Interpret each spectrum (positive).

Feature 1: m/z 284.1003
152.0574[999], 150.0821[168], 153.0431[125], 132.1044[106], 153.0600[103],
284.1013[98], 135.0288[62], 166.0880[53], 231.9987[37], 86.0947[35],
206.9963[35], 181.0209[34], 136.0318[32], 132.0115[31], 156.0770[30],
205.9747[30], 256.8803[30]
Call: C10H14N5O5+; most likely C10H13N5O5 as [M+H]+. No structure assigned. Likely class: Purine nucleosides. Estimated probability 0.86. Retention time: 33 s.
Peaks: m/z 135.0288 C4H7O5+; m/z 152.0574 C5H6N5O+; m/z 153.0431 C7H7NO3+•; m/z 284.1013 precursor

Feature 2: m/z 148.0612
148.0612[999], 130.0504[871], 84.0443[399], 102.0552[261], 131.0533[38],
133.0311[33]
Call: [M+H]+ of C5H9NO4; best candidate, uncertain: glutamic acid, NC(CCC(=O)O)C(=O)O. Likely class: Carboxylic acids and derivatives. Estimated probability 0.67. Retention time: 20 s.
Peaks: m/z 84.0443 C4H6NO+ loss of CH2O2 + H2O; m/z 102.0552 C4H8NO2+ loss of CH2O2; m/z 130.0504 C5H8NO3+ loss of H2O; m/z 148.0612 precursor
Ranked candidates for C5H9NO4 [M+H]+: glutamic acid, NC(CCC(=O)O)C(=O)O 67%; not listed 33%

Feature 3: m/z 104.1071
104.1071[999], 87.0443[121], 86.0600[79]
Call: Best ion formula, uncertain: C5H14NO+. Possibly formed in the source. Retention time: 18 s.

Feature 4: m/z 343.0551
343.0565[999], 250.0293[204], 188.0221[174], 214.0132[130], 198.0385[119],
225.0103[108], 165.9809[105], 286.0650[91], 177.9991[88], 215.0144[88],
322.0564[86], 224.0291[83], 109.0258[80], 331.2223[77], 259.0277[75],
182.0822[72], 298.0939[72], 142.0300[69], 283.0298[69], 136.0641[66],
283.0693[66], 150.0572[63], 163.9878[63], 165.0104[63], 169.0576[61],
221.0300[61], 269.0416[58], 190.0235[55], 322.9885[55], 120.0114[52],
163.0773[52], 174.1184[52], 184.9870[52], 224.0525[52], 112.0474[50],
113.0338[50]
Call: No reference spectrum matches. No formula scored well. Neutral losses: C5H7NO3 to 214.0132. By mass alone: 113.0338 C4H5N2O2+. Retention time: 24 s.

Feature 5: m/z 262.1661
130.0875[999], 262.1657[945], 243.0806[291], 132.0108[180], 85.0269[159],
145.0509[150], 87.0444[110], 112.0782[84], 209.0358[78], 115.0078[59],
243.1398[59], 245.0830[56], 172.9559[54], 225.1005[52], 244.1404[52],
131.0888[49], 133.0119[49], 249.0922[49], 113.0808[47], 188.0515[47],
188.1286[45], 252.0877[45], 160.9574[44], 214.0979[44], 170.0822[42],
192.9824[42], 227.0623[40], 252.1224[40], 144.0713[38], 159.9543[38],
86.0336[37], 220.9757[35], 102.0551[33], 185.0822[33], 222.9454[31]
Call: Best ion formula, uncertain: C12H24NO5+. This scan alone may not settle the call. Estimated probability 0.70. Retention time: 50 s.
Peaks: m/z 87.0444 C4H7O2+; m/z 130.0875 C6H12NO2+; m/z 145.0509 C6H9O4+; m/z 188.1286 C9H18NO3+ loss of C3H6O2; m/z 262.1657 precursor

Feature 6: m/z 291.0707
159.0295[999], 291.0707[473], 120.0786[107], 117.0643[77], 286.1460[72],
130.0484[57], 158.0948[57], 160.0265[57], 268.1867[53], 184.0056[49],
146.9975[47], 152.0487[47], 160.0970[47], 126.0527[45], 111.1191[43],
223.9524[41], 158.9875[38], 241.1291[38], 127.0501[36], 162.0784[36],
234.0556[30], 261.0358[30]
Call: Likely Inosine, O=c1nc[nH]c2c1ncn2C1OC(CO)C(O)C1O (C10H12N4O5, [M+Na]+). Likely class: Purine nucleosides. Another ion of the same compound would help confirm this. Estimated probability 0.85. Retention time: 45 s.
Peaks: m/z 126.0527 C4H9NNaO2+; m/z 152.0487 C9H7NNa+; m/z 291.0707 precursor

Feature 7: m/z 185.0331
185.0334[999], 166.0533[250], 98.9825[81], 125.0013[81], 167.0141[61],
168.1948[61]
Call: Ion formula C5H10KN2O3+; adduct and structure open. Another ion of the same compound would help confirm this. Retention time: 17 s.

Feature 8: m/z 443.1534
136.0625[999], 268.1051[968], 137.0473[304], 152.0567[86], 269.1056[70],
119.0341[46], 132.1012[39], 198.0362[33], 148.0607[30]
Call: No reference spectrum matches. No formula scored well. Retention time: 27 s.

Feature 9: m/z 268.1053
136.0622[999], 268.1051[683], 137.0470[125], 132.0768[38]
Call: Tentatively Adenosine, Nc1ncnc2c1ncn2C1OC(CO)C(O)C1O or a related isomer (C10H13N5O4, [M+H]+). Likely class: Purine nucleosides. Estimated probability 0.52. Retention time: 19 s.
Peaks: m/z 136.0622 C5H6N5+; m/z 137.0470 C5H5N4O+; m/z 268.1051 precursor
Ranked candidates for C10H13N5O4 [M+H]+: Adenosine, Nc1ncnc2c1ncn2C1OC(CO)C(O)C1O 31%; 2-(hydroxymethyl)-5-(2-imino-1H-purin-9-yl)oxolane-3,4-diol, N=c1nc2c(c[nH]1)ncn2C1OC(CO)C(O)C1O 3%; not listed 66%

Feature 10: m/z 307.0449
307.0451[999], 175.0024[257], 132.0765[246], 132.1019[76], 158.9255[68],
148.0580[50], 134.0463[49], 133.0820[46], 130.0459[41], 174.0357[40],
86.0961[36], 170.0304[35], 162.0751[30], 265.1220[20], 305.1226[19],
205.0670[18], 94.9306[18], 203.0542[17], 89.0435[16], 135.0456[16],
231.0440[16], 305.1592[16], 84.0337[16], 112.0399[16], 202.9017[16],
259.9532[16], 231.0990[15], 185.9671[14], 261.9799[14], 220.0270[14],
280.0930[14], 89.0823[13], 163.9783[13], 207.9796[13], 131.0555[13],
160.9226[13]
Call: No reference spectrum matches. No formula scored well. Neutral losses: C5H8O4 to 175.0024. By mass alone: 112.0399 C5H6NO2+, 86.0961 C5H12N+. Retention time: 18 s.

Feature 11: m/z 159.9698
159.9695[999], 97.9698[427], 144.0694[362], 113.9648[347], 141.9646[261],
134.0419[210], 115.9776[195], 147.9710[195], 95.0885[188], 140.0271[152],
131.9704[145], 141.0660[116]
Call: Best ion formula, uncertain: C4H2NO4S+. Retention time: 51 s.

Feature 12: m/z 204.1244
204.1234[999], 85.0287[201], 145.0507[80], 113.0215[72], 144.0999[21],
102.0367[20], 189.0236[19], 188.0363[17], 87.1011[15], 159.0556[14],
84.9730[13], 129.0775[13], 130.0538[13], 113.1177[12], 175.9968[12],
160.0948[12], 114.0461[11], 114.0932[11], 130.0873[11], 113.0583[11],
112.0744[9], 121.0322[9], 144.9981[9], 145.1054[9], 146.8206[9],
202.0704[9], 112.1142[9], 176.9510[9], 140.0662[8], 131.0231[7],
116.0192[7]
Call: Ion formula C9H18NO4+; adduct and structure open. This scan alone may not settle the call. Estimated probability 0.98. Retention time: 22 s.
Peaks: m/z 85.0287 C4H5O2+; m/z 130.0873 C6H12NO2+ loss of C3H6O2; m/z 145.0507 C6H9O4+ loss of C3H9N; m/z 204.1234 precursor
Ranked candidates for C9H18NO4 [M+H]+: Acetylcarnitine, CC(=O)OC(CC(=O)O)C[N+](C)(C)C 30%; not listed 70%

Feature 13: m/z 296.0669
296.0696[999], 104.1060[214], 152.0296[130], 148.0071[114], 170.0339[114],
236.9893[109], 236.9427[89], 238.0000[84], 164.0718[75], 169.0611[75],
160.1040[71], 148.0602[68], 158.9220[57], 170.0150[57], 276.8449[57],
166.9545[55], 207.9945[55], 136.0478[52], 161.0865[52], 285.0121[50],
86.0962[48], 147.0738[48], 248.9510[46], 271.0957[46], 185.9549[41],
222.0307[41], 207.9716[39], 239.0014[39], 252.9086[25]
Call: Ion formula C8H20KNO6P+; adduct and structure open. This scan alone may not settle the call. Retention time: 17 s.

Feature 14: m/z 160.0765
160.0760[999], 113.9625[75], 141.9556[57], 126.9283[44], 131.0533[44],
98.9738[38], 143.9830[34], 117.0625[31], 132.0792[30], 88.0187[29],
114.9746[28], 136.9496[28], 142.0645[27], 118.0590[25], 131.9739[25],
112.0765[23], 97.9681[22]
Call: C10H10NO+; most likely C10H9NO as [M+H]+. No structure assigned. Retention time: 50 s.

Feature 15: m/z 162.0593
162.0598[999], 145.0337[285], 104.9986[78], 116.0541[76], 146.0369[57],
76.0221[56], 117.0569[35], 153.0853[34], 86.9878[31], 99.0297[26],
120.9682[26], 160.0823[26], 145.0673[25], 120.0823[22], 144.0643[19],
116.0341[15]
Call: Best ion formula, uncertain: C6H12NO2S+. This scan alone may not settle the call. Retention time: 43 s.

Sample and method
Organism: Mus musculus
Instrument: maXis
This injection: material: brain; treatment: poly I:C, no Streptococcus
Dataset: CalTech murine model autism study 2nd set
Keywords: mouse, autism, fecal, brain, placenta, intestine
